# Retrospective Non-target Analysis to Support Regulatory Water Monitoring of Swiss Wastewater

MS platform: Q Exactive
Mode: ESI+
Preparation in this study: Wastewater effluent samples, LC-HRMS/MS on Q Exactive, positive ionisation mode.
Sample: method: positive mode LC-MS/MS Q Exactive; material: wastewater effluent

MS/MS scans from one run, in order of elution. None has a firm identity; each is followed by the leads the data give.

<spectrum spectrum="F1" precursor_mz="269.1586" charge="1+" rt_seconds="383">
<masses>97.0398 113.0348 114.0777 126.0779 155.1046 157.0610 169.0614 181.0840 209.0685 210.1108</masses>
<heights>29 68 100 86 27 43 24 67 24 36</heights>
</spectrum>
No formula scored well. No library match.

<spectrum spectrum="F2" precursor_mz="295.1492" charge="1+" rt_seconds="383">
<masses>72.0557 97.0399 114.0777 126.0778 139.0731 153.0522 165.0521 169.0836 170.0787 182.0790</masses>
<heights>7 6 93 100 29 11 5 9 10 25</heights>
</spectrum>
By mass alone: 97.0399 C4H5N2O+, 72.0557 C2H6N3+. No formula scored well. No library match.

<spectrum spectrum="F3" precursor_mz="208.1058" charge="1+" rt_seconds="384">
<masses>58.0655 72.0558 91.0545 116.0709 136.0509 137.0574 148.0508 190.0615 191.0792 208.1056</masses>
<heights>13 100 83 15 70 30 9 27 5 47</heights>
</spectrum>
By mass alone: 148.0508 C7H6N3O+, 116.0709 C5H10NO2+, 72.0558 C2H6N3+, 58.0655 C3H8N+. No formula scored well. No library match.

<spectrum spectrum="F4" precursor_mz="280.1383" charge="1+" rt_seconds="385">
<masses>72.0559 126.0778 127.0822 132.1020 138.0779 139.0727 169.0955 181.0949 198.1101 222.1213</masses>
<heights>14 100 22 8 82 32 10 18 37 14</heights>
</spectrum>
By mass alone: 138.0779 C5H8N5+, 132.1020 C6H14NO2+, 72.0559 C2H6N3+. No formula scored well. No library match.

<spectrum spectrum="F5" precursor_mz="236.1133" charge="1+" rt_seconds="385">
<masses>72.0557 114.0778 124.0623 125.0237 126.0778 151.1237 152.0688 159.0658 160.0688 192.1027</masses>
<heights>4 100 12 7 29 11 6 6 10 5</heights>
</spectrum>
Best ion formula, uncertain: C9H18NO6+. The call may need more than this one scan. Much of the strong signal is not assigned to this ion.

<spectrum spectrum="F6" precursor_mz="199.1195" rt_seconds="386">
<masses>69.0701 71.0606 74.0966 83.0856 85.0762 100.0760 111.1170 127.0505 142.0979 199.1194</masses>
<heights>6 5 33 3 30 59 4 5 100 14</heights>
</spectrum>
Tentatively Mebicar, CN1C(=O)N(C)C2C1N(C)C(=O)N2C (C8H14N4O2, [M+H]+). Class: Azolidines. Estimated probability 0.57.
Possible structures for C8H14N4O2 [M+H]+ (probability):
- Mebicar, CN1C(=O)N(C)C2C1N(C)C(=O)N2C: 57%
- none of these: 43%
Assigned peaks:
- 199.1194: precursor
- 142.0979: C6H12N3O+ (C2H3NO lost)
- 127.0505: C5H7N2O2+ (C3H8N2 lost)
- 100.0760: C5H10NO+ (C3H5N3O lost)
- 85.0762: C4H9N2+ (C4H6N2O2 lost)
- 74.0966: C4H12N+ (C4H3N3O2 lost)
- 71.0606: C3H7N2+ (C5H8N2O2 lost)
- 69.0701: C5H9+ (C3H6N4O2 lost)

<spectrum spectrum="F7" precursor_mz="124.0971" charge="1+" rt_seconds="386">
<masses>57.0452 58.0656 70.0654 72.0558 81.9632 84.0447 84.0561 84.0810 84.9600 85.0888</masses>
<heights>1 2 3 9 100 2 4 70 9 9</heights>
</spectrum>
No formula scored well. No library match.

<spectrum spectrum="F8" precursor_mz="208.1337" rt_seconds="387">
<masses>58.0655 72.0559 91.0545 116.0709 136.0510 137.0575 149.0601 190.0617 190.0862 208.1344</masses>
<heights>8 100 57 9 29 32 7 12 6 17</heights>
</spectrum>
The ion is C12H18NO2+. This scan alone may not settle the call.

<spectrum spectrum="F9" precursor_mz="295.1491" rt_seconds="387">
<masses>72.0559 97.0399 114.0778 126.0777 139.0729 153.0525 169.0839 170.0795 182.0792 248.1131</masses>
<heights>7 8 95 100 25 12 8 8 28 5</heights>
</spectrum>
By mass alone: 97.0399 C4H5N2O+, 72.0559 C2H6N3+. No formula scored well. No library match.

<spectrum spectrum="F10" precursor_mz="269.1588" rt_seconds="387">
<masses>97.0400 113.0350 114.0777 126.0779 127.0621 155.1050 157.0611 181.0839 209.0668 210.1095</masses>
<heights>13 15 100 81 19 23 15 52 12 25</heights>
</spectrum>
No formula scored well. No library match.

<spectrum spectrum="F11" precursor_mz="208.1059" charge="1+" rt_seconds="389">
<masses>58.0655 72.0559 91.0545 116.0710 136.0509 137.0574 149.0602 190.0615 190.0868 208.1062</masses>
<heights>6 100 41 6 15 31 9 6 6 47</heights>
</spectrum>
By mass alone: 116.0710 C5H10NO2+, 72.0559 C2H6N3+, 58.0655 C3H8N+. No formula scored well. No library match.

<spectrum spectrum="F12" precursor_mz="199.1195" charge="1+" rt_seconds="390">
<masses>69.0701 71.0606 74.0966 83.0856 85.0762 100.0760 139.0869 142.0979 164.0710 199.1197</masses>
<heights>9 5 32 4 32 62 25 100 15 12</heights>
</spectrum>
C8H15N4O2+; most likely C8H14N4O2 as [M+H]+. No structure assigned. Estimated probability 0.88.
Assigned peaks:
- 199.1197: precursor
- 142.0979: C6H12N3O+ (C2H3NO lost)
- 139.0869: C7H11N2O+ (CH4N2O lost)
- 100.0760: C5H10NO+ (C3H5N3O lost)
- 85.0762: C4H9N2+ (C4H6N2O2 lost)
- 83.0856: C6H11+ (C2H4N4O2 lost)
- 74.0966: C4H12N+ (C4H3N3O2 lost)
- 71.0606: C3H7N2+ (C5H8N2O2 lost)
- 69.0701: C5H9+ (C3H6N4O2 lost)

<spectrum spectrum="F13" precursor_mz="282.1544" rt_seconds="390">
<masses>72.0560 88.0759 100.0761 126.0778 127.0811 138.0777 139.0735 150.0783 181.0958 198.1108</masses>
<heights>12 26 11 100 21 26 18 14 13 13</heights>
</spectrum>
By mass alone: 138.0777 C5H8N5+, 100.0761 C5H10NO+, 88.0759 C4H10NO+, 72.0560 C2H6N3+. No formula scored well. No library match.

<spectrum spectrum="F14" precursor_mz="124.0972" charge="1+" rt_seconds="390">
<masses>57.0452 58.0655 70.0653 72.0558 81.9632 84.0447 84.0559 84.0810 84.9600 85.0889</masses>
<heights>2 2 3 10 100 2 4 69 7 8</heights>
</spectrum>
No formula scored well. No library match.

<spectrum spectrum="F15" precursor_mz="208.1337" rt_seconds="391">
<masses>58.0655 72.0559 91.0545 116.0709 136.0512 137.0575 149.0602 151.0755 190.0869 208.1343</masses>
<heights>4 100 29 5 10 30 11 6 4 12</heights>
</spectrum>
The ion is C12H18NO2+. This scan alone may not settle the call.

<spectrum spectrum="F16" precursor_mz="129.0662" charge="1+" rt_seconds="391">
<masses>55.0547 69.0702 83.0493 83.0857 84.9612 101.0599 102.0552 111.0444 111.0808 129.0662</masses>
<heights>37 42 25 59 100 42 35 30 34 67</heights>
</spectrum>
The ion is C5H9N2O2+.

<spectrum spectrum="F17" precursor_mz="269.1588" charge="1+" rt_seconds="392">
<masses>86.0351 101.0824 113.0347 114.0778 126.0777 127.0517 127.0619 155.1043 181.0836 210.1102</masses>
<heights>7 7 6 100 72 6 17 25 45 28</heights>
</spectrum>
By mass alone: 101.0824 C3H9N4+. No formula scored well. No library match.

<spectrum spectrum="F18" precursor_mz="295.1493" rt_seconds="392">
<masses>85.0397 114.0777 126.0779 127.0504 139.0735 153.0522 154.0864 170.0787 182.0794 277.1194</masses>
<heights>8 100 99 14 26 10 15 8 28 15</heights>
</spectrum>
By mass alone: 154.0864 C8H12NO2+, 127.0504 C5H7N2O2+, 85.0397 C3H5N2O+. No formula scored well. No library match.

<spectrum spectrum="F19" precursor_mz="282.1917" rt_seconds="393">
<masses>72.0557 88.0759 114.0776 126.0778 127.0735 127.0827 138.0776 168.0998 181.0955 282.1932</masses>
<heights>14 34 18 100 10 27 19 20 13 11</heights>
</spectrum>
By mass alone: 138.0776 C5H8N5+, 88.0759 C4H10NO+, 72.0557 C2H6N3+. No formula scored well. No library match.

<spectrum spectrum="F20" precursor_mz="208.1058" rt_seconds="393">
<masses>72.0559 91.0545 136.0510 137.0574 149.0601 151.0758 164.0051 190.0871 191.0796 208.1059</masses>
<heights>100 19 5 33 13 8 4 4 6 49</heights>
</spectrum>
By mass alone: 72.0559 C2H6N3+. No formula scored well. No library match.

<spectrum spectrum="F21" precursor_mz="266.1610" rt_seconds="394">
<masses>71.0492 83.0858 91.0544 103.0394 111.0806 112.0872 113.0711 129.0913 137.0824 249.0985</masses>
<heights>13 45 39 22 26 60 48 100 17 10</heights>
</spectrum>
By mass alone: 137.0824 C6H9N4+, 129.0913 C7H13O2+, 113.0711 C5H9N2O+, 112.0872 C5H10N3+, 103.0394 C4H7O3+, 83.0858 C6H11+, 71.0492 C4H7O+. No formula scored well. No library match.

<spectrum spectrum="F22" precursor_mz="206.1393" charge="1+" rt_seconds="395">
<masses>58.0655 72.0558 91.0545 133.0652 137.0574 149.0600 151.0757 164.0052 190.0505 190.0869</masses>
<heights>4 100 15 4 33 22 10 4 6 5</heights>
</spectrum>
By mass alone: 72.0558 C2H6N3+. No formula scored well. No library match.

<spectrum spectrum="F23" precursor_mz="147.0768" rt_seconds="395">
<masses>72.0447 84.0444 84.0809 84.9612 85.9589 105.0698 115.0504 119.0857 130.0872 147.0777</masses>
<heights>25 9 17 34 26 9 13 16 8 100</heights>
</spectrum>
C5H11N2O3+; most likely C5H10N2O3 as [M+H]+. No structure assigned.

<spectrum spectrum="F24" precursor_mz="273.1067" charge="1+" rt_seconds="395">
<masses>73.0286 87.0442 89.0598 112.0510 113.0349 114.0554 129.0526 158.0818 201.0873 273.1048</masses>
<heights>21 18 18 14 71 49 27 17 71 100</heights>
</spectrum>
By mass alone: 158.0818 C7H12NO3+, 114.0554 C5H8NO2+, 113.0349 C4H5N2O2+, 112.0510 C4H6N3O+, 89.0598 C4H9O2+, 87.0442 C4H7O2+, 73.0286 C3H5O2+. Often a marker: 89.0598 (polyethylene glycol unit); isomers are possible. Tentative formulas, best first: C9H18N2NaO6+ 0.10. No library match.

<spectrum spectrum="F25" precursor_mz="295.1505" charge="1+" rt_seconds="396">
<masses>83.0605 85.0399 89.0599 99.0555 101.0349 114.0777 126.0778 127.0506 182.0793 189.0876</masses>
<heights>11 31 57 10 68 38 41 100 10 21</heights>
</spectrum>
By mass alone: 101.0349 C3H5N2O2+, 99.0555 C4H7N2O+, 89.0599 C4H9O2+, 85.0399 C3H5N2O+, 83.0605 C4H7N2+. Often a marker: 89.0599 (polyethylene glycol unit); isomers are possible. No formula scored well. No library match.

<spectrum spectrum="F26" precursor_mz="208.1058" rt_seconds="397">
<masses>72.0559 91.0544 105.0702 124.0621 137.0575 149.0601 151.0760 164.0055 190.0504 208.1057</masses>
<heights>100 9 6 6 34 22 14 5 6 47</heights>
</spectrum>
By mass alone: 72.0559 C2H6N3+. No formula scored well. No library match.

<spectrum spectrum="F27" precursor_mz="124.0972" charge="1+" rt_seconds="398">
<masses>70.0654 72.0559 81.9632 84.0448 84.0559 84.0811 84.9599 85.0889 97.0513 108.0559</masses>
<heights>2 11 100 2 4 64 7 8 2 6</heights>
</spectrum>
No formula scored well. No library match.

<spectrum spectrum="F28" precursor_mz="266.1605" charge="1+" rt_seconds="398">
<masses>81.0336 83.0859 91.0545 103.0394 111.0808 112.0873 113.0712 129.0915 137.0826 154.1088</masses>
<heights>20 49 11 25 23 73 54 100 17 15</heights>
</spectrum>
Best ion formula, uncertain: C11H24NO6+. The call may need more than this one scan. Estimated probability 0.64.
Assigned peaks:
- 129.0915: C7H13O2+ (C4H11NO4 lost)
- 111.0808: C7H11O+ (C4H13NO5 lost)
- 103.0394: C4H7O3+ (C7H17NO3 lost)
- 91.0545: C7H7+ (C4H17NO6 lost)
- 83.0859: C6H11+ (C5H13NO6 lost)
- 81.0336: C5H5O+ (C6H19NO5 lost)

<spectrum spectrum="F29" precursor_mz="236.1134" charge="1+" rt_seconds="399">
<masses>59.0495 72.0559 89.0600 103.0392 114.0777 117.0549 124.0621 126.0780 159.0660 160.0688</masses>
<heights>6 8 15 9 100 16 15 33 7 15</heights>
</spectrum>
Best ion formula, uncertain: C9H18NO6+. This scan alone may not settle the call. Much of the strong signal is not assigned to this ion.

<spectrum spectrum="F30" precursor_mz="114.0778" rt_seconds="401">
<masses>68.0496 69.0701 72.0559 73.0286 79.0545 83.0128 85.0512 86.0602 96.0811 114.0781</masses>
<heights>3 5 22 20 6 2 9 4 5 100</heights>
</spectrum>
C3H8N5+; most likely C3H7N5 as [M+H]+. No structure assigned.
